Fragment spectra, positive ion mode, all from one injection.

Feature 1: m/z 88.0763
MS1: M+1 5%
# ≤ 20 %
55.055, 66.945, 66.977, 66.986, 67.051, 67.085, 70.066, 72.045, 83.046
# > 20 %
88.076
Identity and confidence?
Losses from the precursor: H2O to 70.066. Fragments with one fitting formula: 72.045 C3H6NO+, 70.066 C4H8N+. RT = 18.6 min CE 35.

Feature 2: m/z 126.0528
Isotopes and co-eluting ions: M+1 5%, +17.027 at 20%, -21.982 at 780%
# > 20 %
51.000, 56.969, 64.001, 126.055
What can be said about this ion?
Best ion formula, uncertain: C4H9NNaO2+. This ion alone may not settle the call. RT = 18.6 min CE 35.

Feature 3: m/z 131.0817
# ≤ 20 %
56.910, 60.045 [C2H6NO+ loss of C3H5NO], 60.057, 64.061, 101.071 [C4H9N2O+ loss of CH2O], 103.947, 114.103
# > 20 %
72.082 [C4H10N+ loss of CHNO2], 88.113, 131.082 [C5H11N2O2+ precursor]
Identity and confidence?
C5H11N2O2+; most likely C5H10N2O2 as [M+H]+. No structure assigned. The spectrum may be mixed. RT = 18.8 min CE 35.

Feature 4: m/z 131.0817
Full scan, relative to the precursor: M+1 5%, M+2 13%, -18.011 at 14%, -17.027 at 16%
# ≤ 20 %
60.045 [C2H6NO+ loss of C3H5NO], 60.056, 83.061 [C4H7N2+ loss of CH4O2], 84.045 [C4H6NO+ loss of CH5NO], 84.081, 101.071 [C4H9N2O+ loss of CH2O], 114.103
# > 20 %
72.082 [C4H10N+ loss of CHNO2], 88.113, 131.082 [C5H11N2O2+ precursor]
Best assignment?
C5H11N2O2+; most likely C5H10N2O2 as [M+H]+. No structure assigned. RT = 18.6 min CE 35.

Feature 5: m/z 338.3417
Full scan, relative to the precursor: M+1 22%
# > 20 %
57.071 [C4H9+], 69.071 [C5H9+], 81.071 [C6H9+], 83.086 [C6H11+], 95.086 [C7H11+], 97.102 [C7H13+], 135.117 [C10H15+], 303.305, 321.316 [C22H41O+ loss of NH3], 338.342 [C22H44NO+ precursor]
Identity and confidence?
C22H44NO+; most likely C22H43NO as [M+H]+. No structure assigned. Class: Fatty Acyls. RT = 18.7 min CE 35.

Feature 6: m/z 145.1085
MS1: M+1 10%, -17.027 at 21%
# ≤ 20 %
56.909, 59.081, 63.992, 64.936, 104.060, 142.181
# > 20 %
72.082 [C4H10N+ loss of CH3N3O], 86.061 [C4H8NO+ from *CCCC(N)=O], 128.082 [C5H10N3O+ loss of NH3], 145.109 [C5H13N4O+ precursor]
What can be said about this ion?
Likely 4-guanidinobutanamide, NC(=O)CCCN=C(N)N (C5H12N4O, [M+H]+). This scan alone may not settle the call. RT = 18.6 min CE 35.
Possible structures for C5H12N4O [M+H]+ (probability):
  0.76 4-guanidinobutanamide, NC(=O)CCCN=C(N)N
  0.24 something else

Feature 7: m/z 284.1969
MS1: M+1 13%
# > 20 %
74.029, 81.981, 193.134 [C11H17N2O+ loss of C3H9NO2], 211.869, 221.128 [C12H17N2O2+ loss of C2H9NO], 239.139 [C12H19N2O3+ loss of C2H7N]
Best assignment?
Best ion formula, uncertain: C14H26N3O3+. RT = 18.8 min CE 35.

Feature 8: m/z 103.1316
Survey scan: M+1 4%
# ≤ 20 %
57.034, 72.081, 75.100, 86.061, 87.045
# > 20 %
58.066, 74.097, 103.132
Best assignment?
[M+H]+ of C6H15N; best candidate, uncertain: Triethylamine, CCN(CC)CC. The selected precursor is its M+1 isotope peak. RT = 18.5 min CE 35.

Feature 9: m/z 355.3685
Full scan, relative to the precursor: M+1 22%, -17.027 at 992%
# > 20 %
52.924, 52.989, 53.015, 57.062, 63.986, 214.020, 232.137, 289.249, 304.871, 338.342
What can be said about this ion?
Best ion formula, uncertain: C22H47N2O+. Some main peaks are unassigned, so the spectrum may be mixed. RT = 18.6 min CE 35.

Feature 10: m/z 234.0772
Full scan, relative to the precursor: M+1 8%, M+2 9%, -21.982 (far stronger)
# ≤ 20 %
63.941, 75.895, 112.074 [C4H11NNaO+], 118.863
# > 20 %
128.954, 144.993 [C3H6NaO3S+ loss of C4H11NO], 234.077 [C7H17NNaO4S+ precursor]
Which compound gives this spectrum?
C7H17NNaO4S+; most likely C7H17NO4S as [M+Na]+. No structure assigned. RT = 18.7 min CE 35.
Possible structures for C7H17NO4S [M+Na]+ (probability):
  0.54 C[N+](C)(CCO)CCCS(=O)(=O)[O-]
  0.46 something else

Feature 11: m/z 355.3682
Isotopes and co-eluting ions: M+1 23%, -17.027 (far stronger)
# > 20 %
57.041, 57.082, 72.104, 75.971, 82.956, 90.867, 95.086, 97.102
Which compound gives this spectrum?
Best ion formula, uncertain: C22H47N2O+. This scan alone may not settle the call. Some main peaks are unassigned, so the spectrum may be mixed. RT = 18.9 min CE 35.

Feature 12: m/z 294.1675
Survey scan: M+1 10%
# ≤ 20 %
123.056 [C6H7N2O+], 140.082 [C6H10N3O+], 207.124 [C10H15N4O+ loss of C2H5N3O], 222.179, 234.135, 249.146
# > 20 %
110.072 [C5H8N3+], 235.119 [C11H15N4O2+ loss of CH5N3], 277.141, 294.168 [C12H20N7O2+ precursor]
Best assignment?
C12H20N7O2+; most likely C12H19N7O2 as [M+H]+. No structure assigned. RT = 18.6 min CE 35.
Possible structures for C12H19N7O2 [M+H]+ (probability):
  0.20 N=C(N)NCCCC1NC(=O)C(Cc2cnc[nH]2)NC1=O (in silico)
  0.80 something else

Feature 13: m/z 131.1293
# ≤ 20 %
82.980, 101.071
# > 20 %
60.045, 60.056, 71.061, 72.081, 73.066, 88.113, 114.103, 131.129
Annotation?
[M+H]+ of C5H14N4; best candidate, uncertain: Agmatine, N=C(N)NCCCCN. The spectrum may be mixed. RT = 18.6 min CE 35.

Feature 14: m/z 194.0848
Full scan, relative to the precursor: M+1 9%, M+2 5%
# ≤ 20 %
59.050, 71.074, 135.044, 141.022, 147.081, 149.023, 163.039
# > 20 %
72.082 [C4H10N+], 123.011 [C3H7O3S+ loss of C4H9N], 194.085 [C7H16NO3S+ precursor]
Best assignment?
[M+H-H2O]+ of C7H17NO4S; a weak lead is 3-[2-hydroxypropyl(methyl)amino]propane-1-sulfonic acid, CC(O)CN(C)CCCS(=O)(=O)O or something close to it. RT = 18.8 min CE 35.
Possible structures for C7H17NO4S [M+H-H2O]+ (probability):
  0.27 3-[2-hydroxypropyl(methyl)amino]propane-1-sulfonic acid, CC(O)CN(C)CCCS(=O)(=O)O
  0.03 C[N+](C)(CCO)CCCS(=O)(=O)[O-]
  0.70 something else

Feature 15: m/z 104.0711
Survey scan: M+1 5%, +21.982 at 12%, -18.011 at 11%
# > 20 %
57.034 [C3H5O+ loss of CH5NO], 58.066 [C3H8N+ loss of CH2O2], 66.957, 75.078, 75.101, 75.954, 76.046, 86.061 [C4H8NO+ loss of H2O], 87.045 [C4H7O2+ loss of NH3], 104.071 [C4H10NO2+ precursor]
What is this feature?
[M+H]+ of C4H9NO2; a weak lead is 3-aminoisobutanoic acid, CC(CN)C(=O)O or something close to it. This scan alone may not settle the call. RT = 18.8 min CE 35.
Possible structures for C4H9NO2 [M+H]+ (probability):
  0.44 3-aminoisobutanoic acid, CC(CN)C(=O)O
  0.56 something else

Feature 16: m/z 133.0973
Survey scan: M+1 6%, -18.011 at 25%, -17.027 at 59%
# ≤ 20 %
53.897, 125.117
# > 20 %
70.066 [C4H8N+ loss of CH5NO2], 116.071 [C5H10NO2+ loss of NH3]
Best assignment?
C5H13N2O2+; most likely C5H12N2O2 as [M+H]+. No structure assigned. Class: Carboxylic acids and derivatives. RT = 18.8 min CE 35.
Possible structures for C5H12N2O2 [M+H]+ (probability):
  0.34 Ornithine, NCCCC(N)C(=O)O
  0.66 something else

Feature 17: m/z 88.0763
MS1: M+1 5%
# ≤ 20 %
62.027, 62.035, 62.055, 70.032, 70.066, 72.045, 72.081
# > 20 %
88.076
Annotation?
Losses from the precursor: H2O to 70.066. Fragments with one fitting formula: 72.081 C4H10N+, 72.045 C3H6NO+, 70.066 C4H8N+. RT = 18.8 min CE 35.

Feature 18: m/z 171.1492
# ≤ 20 %
55.055, 72.045 [C3H6NO+ loss of C6H13N], 83.086 [C6H11+ loss of C3H8N2O], 114.092, 126.092, 126.111, 154.086
# > 20 %
89.072 [C3H9N2O+ loss of C6H10], 125.108 [C7H13N2+ loss of C2H6O], 171.149 [C9H19N2O+ precursor]
Which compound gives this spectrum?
C9H19N2O+; most likely C9H18N2O as [M+H]+. No structure assigned. The spectrum may be mixed. RT = 18.6 min CE 35.

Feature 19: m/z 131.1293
# ≤ 20 %
59.032, 64.090, 72.034, 80.000
# > 20 %
60.045, 60.056, 71.061 [C3H7N2+ loss of C2H8N2], 72.081 [C4H10N+ loss of CH5N3], 88.113, 114.103 [C5H12N3+ loss of NH3]
What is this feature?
[M+H]+ of C5H14N4; best candidate, uncertain: Agmatine, N=C(N)NCCCCN. The spectrum may be mixed. RT = 18.7 min CE 35.
Possible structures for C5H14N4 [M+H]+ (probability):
  0.62 Agmatine, N=C(N)NCCCCN
  0.38 something else

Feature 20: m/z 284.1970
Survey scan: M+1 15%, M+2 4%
# > 20 %
83.061 [C4H7N2+], 127.050 [C5H7N2O2+], 173.888, 193.134 [C11H17N2O+ loss of C3H9NO2], 218.091, 229.108, 239.139 [C12H19N2O3+ loss of C2H7N], 240.992, 250.081
Which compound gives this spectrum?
Best ion formula, uncertain: C14H26N3O3+. This scan alone may not settle the call. RT = 18.6 min CE 35.

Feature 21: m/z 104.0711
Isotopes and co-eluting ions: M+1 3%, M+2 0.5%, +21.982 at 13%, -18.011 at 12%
# ≤ 20 %
61.035
# > 20 %
57.034 [C3H5O+ loss of CH5NO], 58.066 [C3H8N+ loss of CH2O2], 63.088, 76.030, 81.881, 86.061 [C4H8NO+ loss of H2O], 87.041, 87.045 [C4H7O2+ loss of NH3], 104.071 [C4H10NO2+ precursor]
What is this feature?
[M+H]+ of C4H9NO2; best candidate, uncertain: 3-aminoisobutanoic acid, CC(CN)C(=O)O. RT = 18.7 min CE 35.
Possible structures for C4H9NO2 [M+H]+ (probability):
  0.52 3-aminoisobutanoic acid, CC(CN)C(=O)O
  0.04 2-(aminomethyl)oxetan-3-ol, NCC1OCC1O
  0.44 something else

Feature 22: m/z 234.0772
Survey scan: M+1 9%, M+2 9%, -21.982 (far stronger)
# ≤ 20 %
57.068, 91.878, 112.074 [C4H11NNaO+], 123.033, 127.961
# > 20 %
128.954, 144.993 [C3H6NaO3S+ loss of C4H11NO], 234.077 [C7H17NNaO4S+ precursor]
Annotation?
C7H17NNaO4S+; most likely C7H17NO4S as [M+Na]+. No structure assigned. RT = 18.5 min CE 35.
Possible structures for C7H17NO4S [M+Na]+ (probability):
  0.54 C[N+](C)(CCO)CCCS(=O)(=O)[O-]
  0.46 something else

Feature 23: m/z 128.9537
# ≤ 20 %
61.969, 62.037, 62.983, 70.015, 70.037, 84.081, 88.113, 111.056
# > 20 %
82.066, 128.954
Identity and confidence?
No annotation. RT = 18.8 min CE 35.

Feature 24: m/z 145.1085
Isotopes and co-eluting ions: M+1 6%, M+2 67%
# ≤ 20 %
56.936, 59.025, 72.082 [C4H10N+ loss of CH3N3O], 145.109 [C5H13N4O+ precursor]
# > 20 %
86.061 [C4H8NO+ from *CCCC(N)=O], 128.082 [C5H10N3O+ loss of NH3]
Best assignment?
Likely 4-guanidinobutanamide, NC(=O)CCCN=C(N)N (C5H12N4O, [M+H]+). RT = 18.8 min CE 35.
Possible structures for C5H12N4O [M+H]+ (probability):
  0.73 4-guanidinobutanamide, NC(=O)CCCN=C(N)N
  0.04 N-[3-(diaminomethylideneamino)propyl]formamide, NC(N)=NCCCNC=O
  0.04 4-(hydrazinylmethylideneamino)butanamide, NN=CNCCCC(N)=O
  0.19 something else

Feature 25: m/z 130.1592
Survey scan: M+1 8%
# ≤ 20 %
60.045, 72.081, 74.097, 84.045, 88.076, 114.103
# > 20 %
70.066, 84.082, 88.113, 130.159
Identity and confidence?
Ion formula C8H20N+; adduct and structure open. RT = 18.6 min CE 35.

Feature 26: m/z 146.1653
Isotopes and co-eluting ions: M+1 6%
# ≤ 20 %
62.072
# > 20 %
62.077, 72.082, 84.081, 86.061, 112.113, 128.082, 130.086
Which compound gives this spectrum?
[M+H]+ of C7H19N3; best candidate, uncertain: spermidine, NCCCCNCCCN. Some main peaks are unassigned, so the spectrum may be mixed. RT = 18.7 min CE 35.

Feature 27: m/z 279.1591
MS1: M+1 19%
# ≤ 20 %
57.071, 61.972, 62.064, 62.091, 137.892, 150.027, 205.100, 208.825, 244.757
# > 20 %
149.024 [C8H5O3+]
Annotation?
[M+H]+ of C16H22O4; a weak lead is Diisobutyl phthalate, CC(C)COC(=O)c1ccccc1C(=O)OCC(C)C or something close to it. This scan alone may not settle the call. RT = 18.6 min CE 35.
Possible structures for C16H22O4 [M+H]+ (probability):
  0.30 Dibutyl phthalate, CCCCOC(=O)c1ccccc1C(=O)OCCCC
  0.12 Diisobutyl phthalate, CC(C)COC(=O)c1ccccc1C(=O)OCC(C)C
  0.04 MEHP, CCCCC(CC)COC(=O)c1ccccc1C(=O)O
  0.54 something else

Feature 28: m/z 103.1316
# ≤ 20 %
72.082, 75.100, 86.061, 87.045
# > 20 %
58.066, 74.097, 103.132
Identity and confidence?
[M+H]+ of C6H15N; best candidate, uncertain: Triethylamine, CCN(CC)CC. The selected precursor is its M+1 isotope peak. RT = 18.8 min CE 35.

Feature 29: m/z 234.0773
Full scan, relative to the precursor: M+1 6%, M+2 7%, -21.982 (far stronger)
# ≤ 20 %
112.074 [C4H11NNaO+], 163.004 [C3H8NaO4S+ loss of C4H9N], 230.985
# > 20 %
128.954, 144.993 [C3H6NaO3S+ loss of C4H11NO], 234.078 [C7H17NNaO4S+ precursor]
Which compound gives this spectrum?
Best ion formula, uncertain: C7H17NNaO4S+. RT = 18.8 min CE 35.
Possible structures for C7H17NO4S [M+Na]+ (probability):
  0.49 C[N+](C)(CCO)CCCS(=O)(=O)[O-]
  0.51 something else

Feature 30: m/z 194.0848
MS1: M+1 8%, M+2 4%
# ≤ 20 %
58.066, 59.050, 71.074, 135.044, 141.022, 147.081, 163.039
# > 20 %
72.082 [C4H10N+], 123.011 [C3H7O3S+ loss of C4H9N], 194.085 [C7H16NO3S+ precursor]
Annotation?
[M+H-H2O]+ of C7H17NO4S; a weak lead is 3-[2-hydroxypropyl(methyl)amino]propane-1-sulfonic acid, CC(O)CN(C)CCCS(=O)(=O)O or something close to it. RT = 18.5 min CE 35.
Possible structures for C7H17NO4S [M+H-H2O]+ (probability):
  0.27 3-[2-hydroxypropyl(methyl)amino]propane-1-sulfonic acid, CC(O)CN(C)CCCS(=O)(=O)O
  0.03 C[N+](C)(CCO)CCCS(=O)(=O)[O-]
  0.70 something else

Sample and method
Organism: Bacteroides thetaiotaomicron
Acquired on: Thermo Q-Exactive HF
Sample metadata: method: HILIC-HRMS; treatment: 13C-labelled inulin tracer; strain: ATCC 29148; time: 24 h; material: microbial cells
Study: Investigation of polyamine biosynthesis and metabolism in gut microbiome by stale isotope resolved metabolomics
